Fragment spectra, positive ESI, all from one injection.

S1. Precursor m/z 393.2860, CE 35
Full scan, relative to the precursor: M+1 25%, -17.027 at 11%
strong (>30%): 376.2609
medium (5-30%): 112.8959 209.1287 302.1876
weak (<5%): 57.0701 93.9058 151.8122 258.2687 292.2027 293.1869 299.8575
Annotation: Mass differences fit NH3 to 376.2609. Peaks explained: 376.2609 C21H34N3O3+, 292.2027 C16H26N3O2+, 209.1287 C11H17N2O2+, 57.0701 C4H9+. [M+NH4]+ of C21H33N3O3; a weak lead is CC(C)(C)C(=O)Nc1cc(NC(=O)C(C)(C)C)cc(NC(=O)C(C)(C)C)c1 or something close to it. Estimated probability 0.51. tR 5.0 min.
Candidates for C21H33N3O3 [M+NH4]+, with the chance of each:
0.36 CC(C)(C)C(=O)Nc1cc(NC(=O)C(C)(C)C)cc(NC(=O)C(C)(C)C)c1
0.64 none of these

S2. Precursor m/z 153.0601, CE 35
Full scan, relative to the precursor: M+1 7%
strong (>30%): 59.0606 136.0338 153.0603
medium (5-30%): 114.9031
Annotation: Mass differences fit NH3 to 136.0338. Ion formula C5H6N5O+; adduct and structure open. The selected precursor is its M+1 isotope peak. tR 4.9 min.

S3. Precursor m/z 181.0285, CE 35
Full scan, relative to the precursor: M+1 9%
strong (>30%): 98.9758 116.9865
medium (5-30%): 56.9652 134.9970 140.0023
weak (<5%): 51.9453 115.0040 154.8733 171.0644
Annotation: Reads as inorganic or metal-containing ion. Estimated probability 0.80. tR 5.0 min.

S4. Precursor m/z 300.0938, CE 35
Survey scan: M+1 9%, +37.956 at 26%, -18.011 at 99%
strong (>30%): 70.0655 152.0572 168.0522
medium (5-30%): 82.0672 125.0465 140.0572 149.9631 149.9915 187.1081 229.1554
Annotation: Mass differences fit C5H8O4 to 168.0522. Assigned ions: 168.0522 C5H6N5O2+, 152.0572 C5H6N5O+. [M+H]+ of C10H13N5O6; best candidate, uncertain: 8-hydroxyguanosine, Nc1nc2c([nH]c(=O)n2C2OC(CO)C(O)C2O)c(=O)[nH]1. Estimated probability 0.55. tR 4.9 min.
Candidates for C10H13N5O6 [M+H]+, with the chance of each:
0.55 8-hydroxyguanosine, Nc1nc2c([nH]c(=O)n2C2OC(CO)C(O)C2O)c(=O)[nH]1
0.06 Nc1[nH]c(=O)nc2c1[nH]c(=O)n2C1OC(CO)C(O)C1O
0.04 Nc1nc2c(ncn2OC2OC(CO)C(O)C2O)c(=O)[nH]1
0.04 NC1=NC(=O)C2(O)N=CN(C3OC(CO)C(O)C3O)C2=N1
0.31 none of these

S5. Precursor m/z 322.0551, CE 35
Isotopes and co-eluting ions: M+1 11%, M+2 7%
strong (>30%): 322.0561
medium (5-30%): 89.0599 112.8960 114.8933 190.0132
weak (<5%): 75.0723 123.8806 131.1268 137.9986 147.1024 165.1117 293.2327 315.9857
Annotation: Mass differences fit C5H8O4 to 190.0132. Likely formula C10H13N5O5 ([M+K]+, ion C10H13KN5O5+). Another ion of the same compound would help confirm this. Estimated probability 0.89. tR 5.0 min.

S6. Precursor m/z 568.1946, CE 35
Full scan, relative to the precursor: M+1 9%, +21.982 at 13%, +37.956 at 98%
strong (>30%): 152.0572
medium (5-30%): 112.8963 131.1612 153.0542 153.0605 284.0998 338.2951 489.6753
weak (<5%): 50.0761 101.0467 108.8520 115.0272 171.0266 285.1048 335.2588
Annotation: Ion formula C20H27N10O10+; adduct and structure open. The selected precursor is its M+1 isotope peak. Estimated probability 0.91. tR 4.9 min.

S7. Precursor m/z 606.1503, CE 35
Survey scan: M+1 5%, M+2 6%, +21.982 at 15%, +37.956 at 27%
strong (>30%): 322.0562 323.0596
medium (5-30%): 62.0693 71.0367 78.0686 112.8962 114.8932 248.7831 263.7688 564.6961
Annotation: Candidate ion formulas, none certain: C24H32NO15S+, score 0.20. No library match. tR 5.0 min.

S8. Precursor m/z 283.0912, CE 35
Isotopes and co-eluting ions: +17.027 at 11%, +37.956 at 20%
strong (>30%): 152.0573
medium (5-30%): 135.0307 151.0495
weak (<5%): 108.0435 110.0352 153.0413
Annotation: Mass differences fit C5H8O4 to 151.0495. No confident formula. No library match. tR 4.9 min.

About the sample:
Source: Vibrio cholerae
Instrument: Thermo Fusion Orbitrap
Sample metadata: material: bacterial cells; strain: N16961 background; method: hilic pos; sample source: Bacterial origin; factor: mutanat
Dataset: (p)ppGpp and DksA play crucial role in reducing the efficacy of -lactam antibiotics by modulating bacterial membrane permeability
